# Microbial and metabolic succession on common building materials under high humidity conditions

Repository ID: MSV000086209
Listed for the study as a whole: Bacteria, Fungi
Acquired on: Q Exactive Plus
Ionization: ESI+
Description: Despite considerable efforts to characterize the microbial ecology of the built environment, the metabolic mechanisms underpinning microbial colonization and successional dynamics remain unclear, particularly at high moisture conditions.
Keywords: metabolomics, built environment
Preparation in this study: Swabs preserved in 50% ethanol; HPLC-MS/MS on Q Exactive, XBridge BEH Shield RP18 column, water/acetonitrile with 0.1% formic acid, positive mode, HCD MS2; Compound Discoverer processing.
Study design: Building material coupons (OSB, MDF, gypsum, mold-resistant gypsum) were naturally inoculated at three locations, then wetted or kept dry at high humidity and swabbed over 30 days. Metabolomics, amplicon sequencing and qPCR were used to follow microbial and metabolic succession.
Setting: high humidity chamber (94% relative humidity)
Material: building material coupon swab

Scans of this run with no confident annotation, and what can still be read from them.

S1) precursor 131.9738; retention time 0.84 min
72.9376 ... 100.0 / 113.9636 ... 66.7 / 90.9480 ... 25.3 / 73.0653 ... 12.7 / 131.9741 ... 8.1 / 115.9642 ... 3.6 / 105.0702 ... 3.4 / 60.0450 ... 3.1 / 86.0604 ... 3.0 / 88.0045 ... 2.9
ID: Likely inorganic or metal-containing ion. Confidence 0.80.

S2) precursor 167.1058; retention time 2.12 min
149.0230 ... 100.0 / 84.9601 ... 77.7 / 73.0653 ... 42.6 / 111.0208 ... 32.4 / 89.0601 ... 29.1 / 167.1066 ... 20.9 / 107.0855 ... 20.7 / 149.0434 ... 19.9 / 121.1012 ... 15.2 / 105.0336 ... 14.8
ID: C10H15O2+; most likely C10H14O2 as [M+H]+. No structure assigned. Some main peaks are unassigned, so the spectrum may be mixed.

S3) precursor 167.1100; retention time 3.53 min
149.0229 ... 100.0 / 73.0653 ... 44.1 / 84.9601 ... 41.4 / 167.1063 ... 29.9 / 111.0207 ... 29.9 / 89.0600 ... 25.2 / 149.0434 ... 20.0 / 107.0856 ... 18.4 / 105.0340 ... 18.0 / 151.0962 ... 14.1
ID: No annotation.

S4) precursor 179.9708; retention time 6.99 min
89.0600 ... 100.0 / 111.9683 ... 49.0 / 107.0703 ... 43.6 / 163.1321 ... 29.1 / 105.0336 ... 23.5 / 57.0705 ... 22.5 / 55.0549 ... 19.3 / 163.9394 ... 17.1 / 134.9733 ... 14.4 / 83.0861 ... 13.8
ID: No annotation.

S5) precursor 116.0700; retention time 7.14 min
88.0760 ... 100.0 (C4H10NO+ (CO lost)) / 75.0265 ... 37.8 / 116.0705 ... 32.5 (precursor) / 70.0656 ... 30.2 (C4H8N+ (CH2O2 lost)) / 93.0368 ... 17.9 / 59.0496 ... 3.7 / 72.0811 ... 3.1 / 89.0794 ... 2.9 / 89.0599 ... 2.9 / 56.9653 ... 2.2
ID: C5H10NO2+; most likely C5H9NO2 as [M+H]+. No structure assigned. Confidence 0.87.

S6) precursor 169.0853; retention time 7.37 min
69.0704 ... 100.0 (C5H9+) / 107.0857 ... 69.2 (C8H11+ (CH2O3 lost)) / 125.0960 ... 64.8 (C8H13O+ (CO2 lost)) / 130.9662 ... 59.2 / 153.0906 ... 47.2 / 111.0806 ... 45.2 (C7H11O+ (C2H2O2 lost)) / 135.1164 ... 44.9 / 109.1015 ... 43.6 / 93.0702 ... 43.3 (C7H9+ (C2H4O3 lost)) / 130.0079 ... 38.1
ID: C9H13O3+; most likely C9H12O3 as [M+H]+. No structure assigned. Confidence 0.74.

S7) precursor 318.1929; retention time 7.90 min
107.0492 ... 100.0 (C7H7O+) / 99.0442 ... 73.5 (C5H7O2+) / 165.0910 ... 23.5 (C10H13O2+) / 71.0497 ... 11.6 (C4H7O+) / 147.0800 ... 11.0 (C10H11O+) / 183.1011 ... 10.6 (C10H15O3+) / 187.1125 ... 10.6 (C13H15O+) / 108.0525 ... 10.2 / 133.0643 ... 9.8 (C9H9O+) / 101.0597 ... 8.9 (C5H9O2+)
ID: C15H28NO6+; most likely C15H24O6 as [M+NH4]+. No structure assigned. Confidence 0.74.

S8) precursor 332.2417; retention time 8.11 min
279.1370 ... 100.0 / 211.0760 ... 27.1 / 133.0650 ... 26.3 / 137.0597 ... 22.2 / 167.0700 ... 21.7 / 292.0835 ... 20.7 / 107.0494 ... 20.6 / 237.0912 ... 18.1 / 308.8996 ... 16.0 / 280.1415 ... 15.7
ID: No confident match or formula.

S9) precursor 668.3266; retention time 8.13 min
127.0386 ... 100.0 (C6H7O3+) / 171.0645 ... 88.9 (C8H11O4+) / 87.0443 ... 58.5 (C4H7O2+) / 109.0285 ... 28.3 (C6H5O2+) / 315.1071 ... 25.8 (C14H19O8+) / 187.0606 ... 25.5 (C8H11O5+) / 99.0444 ... 23.8 (C5H7O2+) / 85.0289 ... 23.6 (C4H5O2+) / 107.0493 ... 16.9 (C7H7O+) / 81.0340 ... 8.1 (C5H5O+)
ID: Ion formula probably C33H50NO13+. Confidence 0.51.

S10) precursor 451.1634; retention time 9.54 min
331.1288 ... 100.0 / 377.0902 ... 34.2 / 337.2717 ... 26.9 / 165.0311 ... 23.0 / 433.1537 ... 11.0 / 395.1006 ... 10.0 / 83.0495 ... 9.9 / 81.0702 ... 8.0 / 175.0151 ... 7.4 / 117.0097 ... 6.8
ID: Precursor loses H2O to 433.1537, C4H8 to 395.1006. Low-mass fragments fit 81.0702 C6H9+. Tentative formulas, best first: C21H28N2O7P+ (score 0.16, explains 82%).

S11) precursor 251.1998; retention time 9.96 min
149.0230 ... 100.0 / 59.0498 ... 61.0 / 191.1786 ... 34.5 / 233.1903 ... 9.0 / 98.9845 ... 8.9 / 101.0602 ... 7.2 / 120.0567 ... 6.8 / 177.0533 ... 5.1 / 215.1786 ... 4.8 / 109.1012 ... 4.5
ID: Ion formula C16H27O2+; adduct and structure open. Some main peaks are unassigned, so the spectrum may be mixed.

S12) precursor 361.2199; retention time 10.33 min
129.0181 ... 100.0 (C5H5O4+) / 111.0078 ... 26.4 (C5H3O3+) / 139.0024 ... 10.5 / 185.0809 ... 5.1 (C9H13O4+) / 163.0755 ... 4.9 (C10H11O2+) / 130.0211 ... 4.5 / 113.9373 ... 3.4 / 160.1472 ... 3.1 / 105.0335 ... 3.1 / 68.9977 ... 2.8
ID: Likely Tributyl citrate, CCCCOC(=O)CC(O)(CC(=O)OCCCC)C(=O)OCCCC (C18H32O7, [M+H]+). Likely class: Carboxylic acids and derivatives. Confidence 0.79.
Structure candidates for C18H32O7 [M+H]+, most likely first: Tributyl citrate, CCCCOC(=O)CC(O)(CC(=O)OCCCC)C(=O)OCCCC, p=0.79; dibutyl 2-(1-butylperoxyethenyl)-2-hydroxybutanedioate, C=C(OOCCCC)C(O)(CC(=O)OCCCC)C(=O)OCCCC, p=0.05; tris(2-methylpropyl) 2-hydroxypropane-1,2,3-tricarboxylate, CC(C)COC(=O)CC(O)(CC(=O)OCC(C)C)C(=O)OCC(C)C, p=0.04; not listed, p=0.12

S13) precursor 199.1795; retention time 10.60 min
69.0704 ... 100.0 (C5H9+) / 111.1167 ... 61.8 (C8H15+ (C3H8N2O lost)) / 74.0968 ... 52.5 (C4H12N+) / 199.1803 ... 32.3 (precursor) / 100.0758 ... 18.0 (C5H10NO+ (C6H13N lost)) / 128.9506 ... 16.6 / 117.9593 ... 8.4 / 96.9611 ... 8.3 / 135.9450 ... 6.6 / 158.1538 ... 5.8 (C9H20NO+ (C2H3N lost))
ID: Ion formula C11H23N2O+; adduct and structure open. This scan alone may not settle the call. Confidence 0.92.

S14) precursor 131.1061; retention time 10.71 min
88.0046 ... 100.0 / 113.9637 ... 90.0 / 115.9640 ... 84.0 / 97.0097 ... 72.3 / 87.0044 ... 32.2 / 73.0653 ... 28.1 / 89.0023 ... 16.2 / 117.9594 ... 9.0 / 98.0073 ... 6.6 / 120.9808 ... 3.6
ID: C7H15O2+; most likely C7H14O2 as [M+H]+. No structure assigned. Some main peaks are unassigned, so the spectrum may be mixed.

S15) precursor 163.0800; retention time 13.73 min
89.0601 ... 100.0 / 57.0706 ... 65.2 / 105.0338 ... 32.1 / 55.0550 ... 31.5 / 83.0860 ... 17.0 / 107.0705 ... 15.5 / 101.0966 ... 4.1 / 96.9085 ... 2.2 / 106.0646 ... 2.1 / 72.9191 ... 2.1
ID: Low-mass fragments fit 89.0601 C4H9O2+, 83.0860 C6H11+, 57.0706 C4H9+, 55.0550 C4H7+.

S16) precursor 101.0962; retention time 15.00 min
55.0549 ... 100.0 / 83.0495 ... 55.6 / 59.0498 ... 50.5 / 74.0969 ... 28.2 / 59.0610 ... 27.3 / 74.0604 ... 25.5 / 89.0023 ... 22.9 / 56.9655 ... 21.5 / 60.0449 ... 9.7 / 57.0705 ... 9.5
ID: C6H13O+; most likely C6H12O as [M+H]+. No structure assigned.
